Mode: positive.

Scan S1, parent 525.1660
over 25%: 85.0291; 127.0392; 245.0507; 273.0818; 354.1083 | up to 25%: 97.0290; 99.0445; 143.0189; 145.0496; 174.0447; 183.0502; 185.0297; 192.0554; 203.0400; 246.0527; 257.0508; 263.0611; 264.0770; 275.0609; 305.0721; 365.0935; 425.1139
Small ions: 145.0496 C6H9O4+, 127.0392 C6H7O3+, 99.0445 C5H7O2+, 97.0290 C5H5O2+, 85.0291 C4H5O2+.

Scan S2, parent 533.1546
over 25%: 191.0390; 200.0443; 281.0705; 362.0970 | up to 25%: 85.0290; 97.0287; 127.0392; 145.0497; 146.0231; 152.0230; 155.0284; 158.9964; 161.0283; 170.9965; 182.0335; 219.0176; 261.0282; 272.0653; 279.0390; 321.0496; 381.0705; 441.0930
Small ions: 127.0392 C6H7O3+, 97.0287 C5H5O2+, 85.0290 C4H5O2+.

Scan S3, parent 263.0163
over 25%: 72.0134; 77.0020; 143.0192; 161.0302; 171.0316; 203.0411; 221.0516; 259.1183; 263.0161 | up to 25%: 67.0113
Ion formula C7H12KO8+; adduct and structure open. Another ion of the same compound would help confirm this.

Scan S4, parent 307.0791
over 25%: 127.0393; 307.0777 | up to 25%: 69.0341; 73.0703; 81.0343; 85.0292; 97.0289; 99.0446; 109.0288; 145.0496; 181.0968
Formula candidates: C13H16NaO7+, score 0.47; C8H20O10P+, score 0.43; C10H20KO8+, score 0.09. Small ions: 145.0496 C6H9O4+, 127.0393 C6H7O3+, 109.0288 C6H5O2+, 99.0446 C5H7O2+, 97.0289 C5H5O2+, 69.0341 C4H5O+.

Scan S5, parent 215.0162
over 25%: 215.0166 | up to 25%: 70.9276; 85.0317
Ion formula C6H8NaO7+; adduct and structure open. Another ion of the same compound would help confirm this.

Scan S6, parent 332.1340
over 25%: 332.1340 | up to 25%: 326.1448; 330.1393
Ion formula C14H22NO8+; adduct and structure open. This scan alone may not settle the call.

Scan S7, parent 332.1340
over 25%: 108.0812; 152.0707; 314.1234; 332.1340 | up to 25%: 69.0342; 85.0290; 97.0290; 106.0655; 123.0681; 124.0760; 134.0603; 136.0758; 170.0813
Tentatively Pyridoxine + O-Hex, Cc1ncc(COC2OC(CO)C(O)C(O)C2O)c(CO)c1O or a related isomer (C14H21NO8, [M+H]+). Likely class: Pyridines and derivatives.
Structure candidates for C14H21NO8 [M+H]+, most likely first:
- Pyridoxine + O-Hex, Cc1ncc(COC2OC(CO)C(O)C(O)C2O)c(CO)c1O (0.24)
- Cc1ncc(COCC2OC(O)C(O)C(O)C2O)c(CO)c1O (0.06)
- Cc1ncc(COC2(CO)OC(CO)C(O)C2O)c(CO)c1O (0.04)
- none of these (0.66)
Peaks:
- 332.1340 precursor
- 314.1234 C14H20NO7+ (loss of H2O)
- 170.0813 C8H12NO3+
- 152.0707 C8H10NO2+
- 136.0758 C8H10NO+
- 134.0603 C8H8NO+
- 124.0760 C7H10NO+
- 108.0812 C7H10N+
- 85.0290 C4H5O2+

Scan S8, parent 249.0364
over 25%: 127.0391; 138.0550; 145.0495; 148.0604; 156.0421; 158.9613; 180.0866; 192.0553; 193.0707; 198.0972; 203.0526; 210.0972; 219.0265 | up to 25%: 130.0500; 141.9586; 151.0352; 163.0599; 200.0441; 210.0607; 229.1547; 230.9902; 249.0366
Precursor loses CH2O to 219.0265. Small ions: 127.0391 C6H7O3+.

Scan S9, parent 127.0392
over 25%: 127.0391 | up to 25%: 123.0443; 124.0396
Ion formula C6H7O3+; adduct and structure open. This scan alone may not settle the call.

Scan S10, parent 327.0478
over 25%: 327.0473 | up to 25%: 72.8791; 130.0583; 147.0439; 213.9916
Ion formula C12H16KO8+; adduct and structure open. Another ion of the same compound would help confirm this.

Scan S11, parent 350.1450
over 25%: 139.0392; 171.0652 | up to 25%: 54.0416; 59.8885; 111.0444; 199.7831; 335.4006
Tentatively COc1ccc(O)c(OC2OC(CO)C(O)C(O)C2O)c1OC or a related isomer (C14H20O9, [M+NH4]+).
Structure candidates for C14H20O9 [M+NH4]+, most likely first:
- Koaburaside, COc1cc(OC2OC(CO)C(O)C(O)C2O)cc(OC)c1O (0.23)
- Leonuriside A, COc1cc(O)cc(OC)c1OC1OC(CO)C(O)C(O)C1O (0.10)
- COc1ccc(O)c(OC2OC(CO)C(O)C(O)C2O)c1OC (0.05)
- none of these (0.62)
Peaks:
- 171.0652 C8H11O4+
- 139.0392 C7H7O3+
- 111.0444 C6H7O2+

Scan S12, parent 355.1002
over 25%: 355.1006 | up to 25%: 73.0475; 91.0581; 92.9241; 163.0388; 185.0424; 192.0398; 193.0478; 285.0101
Tentatively Leonuriside A, COc1cc(O)cc(OC)c1OC1OC(CO)C(O)C(O)C1O or a related isomer (C14H20O9, [M+Na]+).
Structure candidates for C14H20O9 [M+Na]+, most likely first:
- Leonuriside A, COc1cc(O)cc(OC)c1OC1OC(CO)C(O)C(O)C1O (0.08)
- Koaburaside, COc1cc(OC2OC(CO)C(O)C(O)C2O)cc(OC)c1O (0.06)
- none of these (0.86)
Peaks:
- 355.1006 precursor
- 193.0478 C8H10NaO4+
- 192.0398 C8H9NaO4+•
- 185.0424 C6H10NaO5+
- 163.0388 C9H7O3+

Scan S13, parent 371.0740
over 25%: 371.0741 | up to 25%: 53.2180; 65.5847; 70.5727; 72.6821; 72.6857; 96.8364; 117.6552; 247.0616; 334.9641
Ion formula C14H20KO9+; adduct and structure open. Another ion of the same compound would help confirm this.

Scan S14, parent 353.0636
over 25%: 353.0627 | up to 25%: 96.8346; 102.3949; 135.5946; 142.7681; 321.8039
Ion formula C14H18KO8+; adduct and structure open. Another ion of the same compound would help confirm this.

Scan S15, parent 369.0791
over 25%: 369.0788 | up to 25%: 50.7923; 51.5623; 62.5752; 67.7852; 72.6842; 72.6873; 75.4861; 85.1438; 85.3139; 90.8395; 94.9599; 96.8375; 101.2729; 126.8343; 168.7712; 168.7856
Ion formula C14H18NaO10+; adduct and structure open. Another ion of the same compound would help confirm this.

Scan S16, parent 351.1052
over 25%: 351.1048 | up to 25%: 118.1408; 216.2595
Ion formula C15H20NaO8+; adduct and structure open. Another ion of the same compound would help confirm this.

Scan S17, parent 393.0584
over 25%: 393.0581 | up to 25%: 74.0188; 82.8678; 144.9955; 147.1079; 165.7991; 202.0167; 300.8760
Ion formula C16H18KO9+; adduct and structure open. Another ion of the same compound would help confirm this.

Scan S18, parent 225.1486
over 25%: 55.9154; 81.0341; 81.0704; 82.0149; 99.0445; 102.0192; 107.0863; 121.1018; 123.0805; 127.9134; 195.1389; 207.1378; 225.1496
[M+H]+ of C13H20O3, probably Furfuryl octanoate, CCCCCCCC(=O)OCc1ccco1.
Structure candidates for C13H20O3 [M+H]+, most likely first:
- Furfuryl octanoate, CCCCCCCC(=O)OCc1ccco1 (0.71)
- none of these (0.29)
Peaks:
- 225.1496 precursor
- 207.1378 C13H19O2+ (loss of H2O)
- 195.1389 C12H19O2+ (loss of CH2O)
- 123.0805 C8H11O+
- 121.1018 C9H13+
- 107.0863 C8H11+
- 99.0445 C5H7O2+ (*OCc1ccco1)
- 81.0704 C6H9+
- 81.0341 C5H5O+ (*Cc1ccco1)

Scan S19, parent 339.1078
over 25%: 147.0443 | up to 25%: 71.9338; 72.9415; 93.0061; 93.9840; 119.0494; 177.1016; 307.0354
Likely formula C16H18O8 ([M+H]+, ion C16H19O8+).
Structure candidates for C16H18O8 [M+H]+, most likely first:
- O=C(C=Cc1ccc(O)cc1)OC1CC(O)(C(=O)O)CC(O)C1O (0.30)
- none of these (0.70)
Peaks:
- 147.0443 C9H7O2+
- 119.0494 C8H7O+

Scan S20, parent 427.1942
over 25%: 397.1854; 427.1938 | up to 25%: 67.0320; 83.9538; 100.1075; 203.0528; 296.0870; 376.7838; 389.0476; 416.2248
Formula candidates: C19H32NaO9+, score 0.26. Precursor loses CH2O to 397.1854.

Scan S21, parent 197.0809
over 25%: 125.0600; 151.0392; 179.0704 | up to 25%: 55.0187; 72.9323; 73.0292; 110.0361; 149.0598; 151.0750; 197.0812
[M+H]+ of C10H12O4; best candidate, uncertain: beta-Hydroxypropiovanillone, COc1cc(C(=O)CCO)ccc1O.
Structure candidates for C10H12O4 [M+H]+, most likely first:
- beta-Hydroxypropiovanillone, COc1cc(C(=O)CCO)ccc1O (0.57)
- 3-hydroxy-1-(3-hydroxy-4-methoxyphenyl)propan-1-one, COc1ccc(C(=O)CCO)cc1O (0.03)
- none of these (0.40)
Peaks:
- 197.0812 precursor
- 179.0704 C10H11O3+ (loss of H2O)
- 151.0392 C8H7O3+ (loss of C2H6O)
- 125.0600 C7H9O2+ (loss of C3H4O2)
- 73.0292 C3H5O2+

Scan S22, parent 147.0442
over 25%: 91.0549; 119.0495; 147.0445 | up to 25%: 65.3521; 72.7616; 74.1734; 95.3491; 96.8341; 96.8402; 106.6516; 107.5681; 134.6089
Ion formula C9H7O2+; adduct and structure open.
Peaks:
- 147.0445 precursor
- 119.0495 C8H7O+ (loss of CO)
- 91.0549 C7H7+ (loss of C2O2)
